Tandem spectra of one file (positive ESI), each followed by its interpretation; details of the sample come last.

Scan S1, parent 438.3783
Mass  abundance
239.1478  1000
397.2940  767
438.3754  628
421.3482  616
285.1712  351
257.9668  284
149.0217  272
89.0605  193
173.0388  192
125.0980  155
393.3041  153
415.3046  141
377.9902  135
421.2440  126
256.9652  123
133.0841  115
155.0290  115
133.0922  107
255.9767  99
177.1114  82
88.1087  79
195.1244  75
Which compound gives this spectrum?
Tentative composition C23H52NO6+. This spectrum alone may not be enough to confirm it. Eluted at 328 s.

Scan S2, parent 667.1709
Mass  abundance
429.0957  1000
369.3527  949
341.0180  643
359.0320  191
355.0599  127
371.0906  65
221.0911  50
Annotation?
Likely siloxane background ion. This scan alone may not settle the call. Eluted at 291 s.

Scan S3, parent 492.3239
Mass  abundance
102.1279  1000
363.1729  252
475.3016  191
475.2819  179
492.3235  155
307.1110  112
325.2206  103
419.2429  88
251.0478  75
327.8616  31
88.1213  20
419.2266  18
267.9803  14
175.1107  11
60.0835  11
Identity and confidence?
Small ions: 102.1279 C6H16N+. Tentative formulas, best first: C27H46N3O3S+ (71% of fragment height). Eluted at 495 s.

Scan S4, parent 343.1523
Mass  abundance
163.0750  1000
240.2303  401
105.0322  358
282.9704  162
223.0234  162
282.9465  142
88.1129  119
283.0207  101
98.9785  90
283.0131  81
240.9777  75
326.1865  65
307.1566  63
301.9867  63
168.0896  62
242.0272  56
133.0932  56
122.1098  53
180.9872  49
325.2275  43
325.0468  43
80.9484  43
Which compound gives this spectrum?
[M+H]+ of C20H22O5; best candidate, uncertain: Di(propylene glycol) dibenzoate, CC(COCC(C)OC(=O)c1ccccc1)OC(=O)c1ccccc1. Eluted at 515 s.
Ranked candidates for C20H22O5 [M+H]+: Di(propylene glycol) dibenzoate, CC(COCC(C)OC(=O)c1ccccc1)OC(=O)c1ccccc1: 53%; 3-(3-benzoyloxypropoxy)propyl benzoate, O=C(OCCCOCCCOC(=O)c1ccccc1)c1ccccc1: 5%; 2-(2-benzoyloxypropoxy)propyl benzoate, CC(COC(=O)c1ccccc1)OCC(C)OC(=O)c1ccccc1: 5%; not listed: 37%
Annotated peaks: 163.0750 C10H11O2+; 105.0322 C7H5O+

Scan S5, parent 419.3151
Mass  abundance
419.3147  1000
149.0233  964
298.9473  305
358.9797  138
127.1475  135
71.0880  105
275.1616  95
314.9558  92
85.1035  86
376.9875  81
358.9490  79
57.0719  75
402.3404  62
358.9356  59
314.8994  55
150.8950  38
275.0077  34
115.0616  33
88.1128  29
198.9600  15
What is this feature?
Likely formula C26H42O4 ([M+H]+, ion C26H43O4+). Eluted at 564 s.
Ranked candidates for C26H42O4 [M+H]+: Diisononyl phthalate, CC(C)CCCCCCOC(=O)c1ccccc1C(=O)OCCCCCCC(C)C: 14%; Octyl decyl phthalate, CCCCCCCCCCOC(=O)c1ccccc1C(=O)OCCCCCCCC: 6%; bis(4,5-dimethylheptyl) benzene-1,2-dicarboxylate, CCC(C)C(C)CCCOC(=O)c1ccccc1C(=O)OCCCC(C)C(C)CC: 4%; not listed: 76%
Annotated peaks: 419.3147 C26H43O4+ precursor; 149.0233 C8H5O3+; 127.1475 C9H19+

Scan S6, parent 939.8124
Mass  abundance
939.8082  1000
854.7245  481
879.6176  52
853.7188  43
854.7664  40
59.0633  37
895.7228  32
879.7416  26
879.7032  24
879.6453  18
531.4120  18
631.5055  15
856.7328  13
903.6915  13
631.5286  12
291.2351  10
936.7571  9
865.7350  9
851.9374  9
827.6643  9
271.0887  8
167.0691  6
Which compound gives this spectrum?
Tentative composition C59H107N2O6+. Another ion of the same compound would help confirm this. Eluted at 623 s.
Annotated peaks: 939.8082 C59H107N2O6+ precursor; 879.7416 C57H99O6+ (loss of C2H8N2); 854.7245 C54H96NO6+ (loss of C5H11N)

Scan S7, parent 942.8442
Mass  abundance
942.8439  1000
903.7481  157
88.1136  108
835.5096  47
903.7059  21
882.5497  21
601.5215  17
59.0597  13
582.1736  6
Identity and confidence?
Tentative composition C60H112NO6+. Eluted at 620 s.

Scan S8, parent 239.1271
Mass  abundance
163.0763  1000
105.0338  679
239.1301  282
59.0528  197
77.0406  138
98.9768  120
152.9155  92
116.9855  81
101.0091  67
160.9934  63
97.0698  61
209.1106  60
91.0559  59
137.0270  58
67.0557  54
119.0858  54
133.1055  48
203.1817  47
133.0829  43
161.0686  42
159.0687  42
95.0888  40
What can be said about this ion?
Likely formula C13H18O4 ([M+H]+, ion C13H19O4+). Eluted at 294 s.

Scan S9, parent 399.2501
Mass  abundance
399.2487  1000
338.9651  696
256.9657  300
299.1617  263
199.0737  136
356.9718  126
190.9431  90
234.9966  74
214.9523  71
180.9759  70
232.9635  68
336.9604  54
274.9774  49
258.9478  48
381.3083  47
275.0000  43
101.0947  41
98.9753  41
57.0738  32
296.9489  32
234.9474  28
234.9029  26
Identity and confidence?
Tentative composition C18H40O7P+. This spectrum alone may not be enough to confirm it. Eluted at 455 s.

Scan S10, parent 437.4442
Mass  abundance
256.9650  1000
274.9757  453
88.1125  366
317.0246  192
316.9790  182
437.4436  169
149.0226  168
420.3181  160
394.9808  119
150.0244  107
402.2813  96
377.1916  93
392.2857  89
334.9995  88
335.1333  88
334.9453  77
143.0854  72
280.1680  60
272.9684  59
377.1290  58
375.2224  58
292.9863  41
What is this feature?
Small ions: 143.0854 C11H11+, 88.1125 C5H14N+. Eluted at 574 s.

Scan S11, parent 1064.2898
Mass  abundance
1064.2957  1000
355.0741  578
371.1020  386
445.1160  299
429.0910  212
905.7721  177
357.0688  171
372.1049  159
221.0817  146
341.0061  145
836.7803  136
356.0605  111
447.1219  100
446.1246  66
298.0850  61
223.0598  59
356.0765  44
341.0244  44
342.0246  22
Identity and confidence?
Likely siloxane background ion. Eluted at 631 s.

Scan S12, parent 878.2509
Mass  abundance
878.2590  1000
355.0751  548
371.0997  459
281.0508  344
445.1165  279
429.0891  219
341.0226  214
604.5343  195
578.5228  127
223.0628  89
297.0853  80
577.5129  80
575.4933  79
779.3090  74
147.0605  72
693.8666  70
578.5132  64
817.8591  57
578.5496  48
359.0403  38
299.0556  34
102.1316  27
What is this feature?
Likely siloxane background ion. Eluted at 595 s.

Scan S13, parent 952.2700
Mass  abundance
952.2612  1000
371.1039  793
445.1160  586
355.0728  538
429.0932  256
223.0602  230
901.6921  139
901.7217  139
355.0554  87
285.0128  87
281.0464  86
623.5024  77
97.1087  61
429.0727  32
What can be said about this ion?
Likely siloxane background ion. Eluted at 610 s.

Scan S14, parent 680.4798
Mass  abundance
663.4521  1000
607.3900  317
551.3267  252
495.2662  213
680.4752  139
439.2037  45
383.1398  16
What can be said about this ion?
[M+NH4]+ of C42H63O4P; probably Tris(2,4-di-tert-butylphenyl)phosphate, CC(C)(C)c1ccc(OP(=O)(Oc2ccc(C(C)(C)C)cc2C(C)(C)C)Oc2ccc(C(C)(C)C)cc2C(C)(C)C)c(C(C)(C)C)c1 or a near isomer. Eluted at 588 s.
Ranked candidates for C42H63O4P [M+NH4]+: Tris(2,4-di-tert-butylphenyl)phosphate, CC(C)(C)c1ccc(OP(=O)(Oc2ccc(C(C)(C)C)cc2C(C)(C)C)Oc2ccc(C(C)(C)C)cc2C(C)(C)C)c(C(C)(C)C)c1: 36%; tris(3,5-ditert-butylphenyl) phosphate, CC(C)(C)c1cc(OP(=O)(Oc2cc(C(C)(C)C)cc(C(C)(C)C)c2)Oc2cc(C(C)(C)C)cc(C(C)(C)C)c2)cc(C(C)(C)C)c1: 4%; not listed: 60%
Annotated peaks: 680.4752 C42H67NO4P+ precursor; 663.4521 C42H64O4P+ (loss of NH3); 607.3900 C38H56O4P+ (loss of C4H11N); 551.3267 C34H48O4P+; 495.2662 C30H40O4P+; 439.2037 C26H32O4P+

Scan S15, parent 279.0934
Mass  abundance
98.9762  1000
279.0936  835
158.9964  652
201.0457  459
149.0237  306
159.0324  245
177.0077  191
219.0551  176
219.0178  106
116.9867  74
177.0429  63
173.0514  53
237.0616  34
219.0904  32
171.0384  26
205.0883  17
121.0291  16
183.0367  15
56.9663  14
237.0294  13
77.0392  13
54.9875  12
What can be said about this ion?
The ion is C18H16OP+. Much of the strong signal is not assigned to this ion. Eluted at 262 s.

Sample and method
Run type: pooled QC
Project: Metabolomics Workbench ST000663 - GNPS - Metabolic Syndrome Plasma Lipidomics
